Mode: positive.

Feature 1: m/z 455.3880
455.388 999 C31H51O2+ (precursor)
395.331 534 C28H43O+ (C3H8O lost)
229.194 203
247.206 191 C17H27O+
191.178 183
439.396 177
413.341 159 C28H45O2+ (C3H6 lost)
241.192 143
379.336 140 C28H43+ (C3H8O2 lost)
259.204 128
187.148 126 C14H19+
109.100 114
135.117 114
121.102 113
215.180 113 C16H23+
397.346 109 C28H45O+ (C3H6O lost)
163.149 108
123.116 98
189.163 95 C14H21+
396.329 93
147.114 91
175.146 90
Result: Ion formula C31H51O2+; adduct and structure open. A better scan would help confirm this. It comes off at 13.2 min.

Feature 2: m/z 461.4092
425.377 999
177.163 981 C13H21+
443.385 935
135.117 635
426.379 633
149.130 554
109.102 519 C8H13+
123.115 496
121.101 491
203.179 443
147.116 432
95.085 428 C7H11+
163.146 412
407.362 399 C25H47N2O2+ (C4H6 lost)
408.370 379
191.179 368 C14H23+
444.381 367
81.069 359 C6H9+
137.133 315 C10H17+
175.148 313
161.132 275
107.084 271
Result: Best ion formula, uncertain: C29H53N2O2+. This ion alone may not settle the call. It comes off at 13.2 min.

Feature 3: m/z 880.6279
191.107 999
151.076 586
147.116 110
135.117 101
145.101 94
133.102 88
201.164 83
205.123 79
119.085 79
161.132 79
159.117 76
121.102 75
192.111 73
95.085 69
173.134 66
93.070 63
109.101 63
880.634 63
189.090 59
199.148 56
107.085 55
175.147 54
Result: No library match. Formula: undetermined. Low-mass fragments fit 151.076 C9H11O2+, 145.101 C11H13+, 119.085 C9H11+, 109.101 C8H13+, 107.085 C8H11+, 95.085 C7H11+, 93.070 C7H9+. It comes off at 13.2 min.

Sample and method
Source given for the study: eudicotyledons
Mass spectrometer: Maxis II q-TOF
Preparation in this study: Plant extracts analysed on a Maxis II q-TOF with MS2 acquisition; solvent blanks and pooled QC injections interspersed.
Dataset: Various plant parts
Keywords: Euphorbia, LC-MS
